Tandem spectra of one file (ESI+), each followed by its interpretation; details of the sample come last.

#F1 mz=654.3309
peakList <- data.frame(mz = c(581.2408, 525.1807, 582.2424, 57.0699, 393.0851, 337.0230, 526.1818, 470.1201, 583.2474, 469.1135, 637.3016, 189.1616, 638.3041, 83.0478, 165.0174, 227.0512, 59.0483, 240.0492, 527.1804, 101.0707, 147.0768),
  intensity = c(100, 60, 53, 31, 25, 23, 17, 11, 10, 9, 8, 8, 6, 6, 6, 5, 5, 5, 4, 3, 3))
C33H54NO8P2+; most likely C33H50O8P2 as [M+NH4]+. No structure assigned. It comes off at 814 s.
Annotated peaks: m/z 57.0699 C4H9+; m/z 59.0483 C3H7O+; m/z 165.0174 C8H5O4+; m/z 337.0230 C11H15O8P2+; m/z 393.0851 C15H23O8P2+; m/z 525.1807 C25H35O8P2+ (C8H19N lost); m/z 581.2408 C29H43O8P2+ (C4H11N lost); m/z 637.3016 C33H51O8P2+ (NH3 lost)
Chance of each structure for C33H50O8P2 [M+NH4]+: CC(C)(C)c1ccc(OP2(=O)OCC3(CO2)COP(=O)(Oc2ccc(C(C)(C)C)cc2C(C)(C)C)OC3)c(C(C)(C)C)c1 46%; something else 54%

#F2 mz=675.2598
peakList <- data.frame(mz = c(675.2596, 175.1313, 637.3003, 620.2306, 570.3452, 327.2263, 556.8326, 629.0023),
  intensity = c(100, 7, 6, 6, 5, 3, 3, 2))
Ion formula probably C33H50KO8P2+. Another ion of the same compound would help confirm this. It comes off at 818 s.

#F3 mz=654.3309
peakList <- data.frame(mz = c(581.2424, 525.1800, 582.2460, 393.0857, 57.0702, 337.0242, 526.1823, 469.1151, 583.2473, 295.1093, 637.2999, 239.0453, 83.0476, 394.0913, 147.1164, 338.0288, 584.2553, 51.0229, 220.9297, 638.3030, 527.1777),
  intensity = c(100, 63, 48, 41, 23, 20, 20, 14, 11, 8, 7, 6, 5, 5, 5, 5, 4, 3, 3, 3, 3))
C33H54NO8P2+; most likely C33H50O8P2 as [M+NH4]+. No structure assigned. A better scan would help confirm this. It comes off at 812 s.
Annotated peaks: m/z 57.0702 C4H9+; m/z 147.1164 C11H15+; m/z 295.1093 C15H20O4P+; m/z 393.0857 C15H23O8P2+; m/z 469.1151 C21H27O8P2+ (C12H27N lost); m/z 525.1800 C25H35O8P2+ (C8H19N lost); m/z 581.2424 C29H43O8P2+ (C4H11N lost); m/z 584.2553 C28H44NO8P2+ (C5H10 lost)
Chance of each structure for C33H50O8P2 [M+NH4]+: CC(C)(C)c1ccc(OP2(=O)OCC3(CO2)COP(=O)(Oc2ccc(C(C)(C)C)cc2C(C)(C)C)OC3)c(C(C)(C)C)c1 29%; something else 71%

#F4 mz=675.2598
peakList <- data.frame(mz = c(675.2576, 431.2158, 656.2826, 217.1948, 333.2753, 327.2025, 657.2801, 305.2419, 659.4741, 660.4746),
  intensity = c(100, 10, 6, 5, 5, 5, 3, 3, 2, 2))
Ion formula probably C33H50KO8P2+. Another ion of the same compound would help confirm this. It comes off at 816 s.

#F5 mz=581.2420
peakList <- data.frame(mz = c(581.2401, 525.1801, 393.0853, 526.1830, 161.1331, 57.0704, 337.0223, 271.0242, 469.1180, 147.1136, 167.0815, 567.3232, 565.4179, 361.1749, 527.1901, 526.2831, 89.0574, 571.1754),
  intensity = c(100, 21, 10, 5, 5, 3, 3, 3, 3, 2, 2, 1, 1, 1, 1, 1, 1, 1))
Mass differences fit C4H8 to 525.1801. By mass alone: 161.1331 C12H17+, 57.0704 C4H9+. Formula: undetermined. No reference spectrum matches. It comes off at 817 s.

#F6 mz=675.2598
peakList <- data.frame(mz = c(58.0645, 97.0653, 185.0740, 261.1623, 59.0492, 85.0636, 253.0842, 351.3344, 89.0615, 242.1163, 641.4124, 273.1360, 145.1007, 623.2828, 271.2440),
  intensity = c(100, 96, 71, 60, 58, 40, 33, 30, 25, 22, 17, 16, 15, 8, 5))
Ion formula probably C33H50KO8P2+. Another ion of the same compound would help confirm this. It comes off at 818 s.

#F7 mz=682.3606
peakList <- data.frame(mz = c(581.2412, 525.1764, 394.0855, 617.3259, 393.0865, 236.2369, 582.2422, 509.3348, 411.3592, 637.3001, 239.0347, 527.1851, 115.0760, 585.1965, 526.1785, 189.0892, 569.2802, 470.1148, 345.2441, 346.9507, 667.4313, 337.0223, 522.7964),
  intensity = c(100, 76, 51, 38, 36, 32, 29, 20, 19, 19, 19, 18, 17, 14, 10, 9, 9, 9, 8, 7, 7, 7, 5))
Mass differences fit C2H7N to 637.3001. By mass alone: 115.0760 C6H11O2+. Formula: undetermined. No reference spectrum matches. It comes off at 818 s.

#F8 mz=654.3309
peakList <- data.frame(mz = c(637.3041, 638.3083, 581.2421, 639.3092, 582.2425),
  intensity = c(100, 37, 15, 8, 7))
C33H54NO8P2+; most likely C33H50O8P2 as [M+NH4]+. No structure assigned. A better scan would help confirm this. It comes off at 812 s.
Annotated peaks: m/z 581.2421 C29H43O8P2+ (C4H11N lost); m/z 637.3041 C33H51O8P2+ (NH3 lost)
Chance of each structure for C33H50O8P2 [M+NH4]+: CC(C)(C)c1ccc(OP2(=O)OCC3(CO2)COP(=O)(Oc2ccc(C(C)(C)C)cc2C(C)(C)C)OC3)c(C(C)(C)C)c1 38%; something else 62%

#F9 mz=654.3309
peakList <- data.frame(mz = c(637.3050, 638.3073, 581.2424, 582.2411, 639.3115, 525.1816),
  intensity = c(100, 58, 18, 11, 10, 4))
C33H54NO8P2+; most likely C33H50O8P2 as [M+NH4]+. No structure assigned. A better scan would help confirm this. It comes off at 816 s.
Annotated peaks: m/z 525.1816 C25H35O8P2+ (C8H19N lost); m/z 581.2424 C29H43O8P2+ (C4H11N lost); m/z 637.3050 C33H51O8P2+ (NH3 lost)
Chance of each structure for C33H50O8P2 [M+NH4]+: CC(C)(C)c1ccc(OP2(=O)OCC3(CO2)COP(=O)(Oc2ccc(C(C)(C)C)cc2C(C)(C)C)OC3)c(C(C)(C)C)c1 38%; something else 62%

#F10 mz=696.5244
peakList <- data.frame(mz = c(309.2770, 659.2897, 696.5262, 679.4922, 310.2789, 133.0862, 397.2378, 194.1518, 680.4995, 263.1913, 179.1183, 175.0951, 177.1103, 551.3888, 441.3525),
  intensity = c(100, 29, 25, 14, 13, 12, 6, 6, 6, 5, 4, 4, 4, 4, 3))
C36H74NO11+; most likely C36H70O11 as [M+NH4]+. No structure assigned. A better scan would help confirm this. It comes off at 818 s.
Annotated peaks: m/z 133.0862 C6H13O3+; m/z 309.2770 C20H37O2+; m/z 696.5262 C36H74NO11+ precursor
Chance of each structure for C36H70O11 [M+NH4]+: CCCCCCCCC=CCCCCCCCC(=O)OCCOCCOCCOCCOCCOCCOCCOCCOCCO 24%; something else 76%

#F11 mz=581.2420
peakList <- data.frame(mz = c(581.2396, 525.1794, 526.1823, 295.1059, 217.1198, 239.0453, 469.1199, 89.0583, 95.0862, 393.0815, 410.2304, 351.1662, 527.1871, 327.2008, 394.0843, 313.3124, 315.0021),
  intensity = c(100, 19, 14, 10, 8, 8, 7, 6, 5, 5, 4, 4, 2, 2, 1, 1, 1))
Mass differences fit C4H8 to 525.1794. By mass alone: 95.0862 C7H11+. Formula: undetermined. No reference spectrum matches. It comes off at 813 s.

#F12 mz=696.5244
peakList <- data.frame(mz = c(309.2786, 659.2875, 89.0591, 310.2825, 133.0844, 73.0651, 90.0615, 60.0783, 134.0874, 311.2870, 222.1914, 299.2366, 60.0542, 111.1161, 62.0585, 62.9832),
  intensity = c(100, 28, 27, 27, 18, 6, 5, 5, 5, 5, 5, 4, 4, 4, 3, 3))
C36H74NO11+; most likely C36H70O11 as [M+NH4]+. No structure assigned. A better scan would help confirm this. It comes off at 818 s.
Annotated peaks: m/z 73.0651 C4H9O+; m/z 89.0591 C4H9O2+; m/z 309.2786 C20H37O2+
Chance of each structure for C36H70O11 [M+NH4]+: CCCCCCCCC=CCCCCCCCC(=O)OCCOCCOCCOCCOCCOCCOCCOCCOCCO 24%; something else 76%

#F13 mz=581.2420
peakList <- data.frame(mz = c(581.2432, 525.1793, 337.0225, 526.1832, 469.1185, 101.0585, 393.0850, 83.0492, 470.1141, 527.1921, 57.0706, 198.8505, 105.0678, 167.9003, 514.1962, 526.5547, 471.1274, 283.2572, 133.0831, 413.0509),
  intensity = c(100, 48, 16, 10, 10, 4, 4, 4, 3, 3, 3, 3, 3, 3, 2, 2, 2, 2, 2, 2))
Mass differences fit C4H8 to 525.1793. By mass alone: 57.0706 C4H9+. Formula: undetermined. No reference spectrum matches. It comes off at 811 s.

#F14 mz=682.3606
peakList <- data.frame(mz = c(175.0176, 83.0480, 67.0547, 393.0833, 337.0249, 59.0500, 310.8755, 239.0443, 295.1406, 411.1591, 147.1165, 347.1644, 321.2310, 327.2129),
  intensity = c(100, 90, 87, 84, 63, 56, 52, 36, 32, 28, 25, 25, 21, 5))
By mass alone: 147.1165 C11H15+, 67.0547 C5H7+, 59.0500 C3H7O+. Formula: undetermined. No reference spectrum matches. It comes off at 818 s.

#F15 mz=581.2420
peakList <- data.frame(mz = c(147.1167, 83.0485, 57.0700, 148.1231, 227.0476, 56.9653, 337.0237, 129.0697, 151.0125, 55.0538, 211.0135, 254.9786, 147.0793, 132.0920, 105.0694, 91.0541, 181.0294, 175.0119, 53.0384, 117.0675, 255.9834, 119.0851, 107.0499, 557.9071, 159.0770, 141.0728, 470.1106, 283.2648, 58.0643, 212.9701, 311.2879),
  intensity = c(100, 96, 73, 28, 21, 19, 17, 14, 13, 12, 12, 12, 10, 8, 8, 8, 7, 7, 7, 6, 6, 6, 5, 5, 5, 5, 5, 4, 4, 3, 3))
By mass alone: 147.1167 C11H15+, 129.0697 C10H9+, 119.0851 C9H11+, 105.0694 C8H9+, 91.0541 C7H7+, 57.0700 C4H9+, 55.0538 C4H7+, 53.0384 C4H5+. Formula: undetermined. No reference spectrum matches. It comes off at 815 s.

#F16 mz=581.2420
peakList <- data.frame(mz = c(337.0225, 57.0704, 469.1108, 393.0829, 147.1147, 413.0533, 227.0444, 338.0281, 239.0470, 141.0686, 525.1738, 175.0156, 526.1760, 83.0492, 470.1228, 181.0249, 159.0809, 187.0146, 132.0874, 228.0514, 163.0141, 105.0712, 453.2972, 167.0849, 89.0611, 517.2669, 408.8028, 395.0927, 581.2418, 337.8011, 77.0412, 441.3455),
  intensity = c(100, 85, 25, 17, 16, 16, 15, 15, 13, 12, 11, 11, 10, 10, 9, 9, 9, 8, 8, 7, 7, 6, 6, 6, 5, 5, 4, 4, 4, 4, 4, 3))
By mass alone: 83.0492 C5H7O+, 57.0704 C4H9+. Formula: undetermined. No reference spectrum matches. It comes off at 813 s.

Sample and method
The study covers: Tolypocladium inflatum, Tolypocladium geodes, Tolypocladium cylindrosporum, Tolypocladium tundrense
MS platform: 6545 Q-TOF LC/MS
Preparation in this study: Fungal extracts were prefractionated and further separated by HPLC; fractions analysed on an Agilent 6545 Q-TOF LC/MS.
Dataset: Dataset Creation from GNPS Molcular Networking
Tags: fungi, peptaibols, peptaibiotics, tolypocladamide
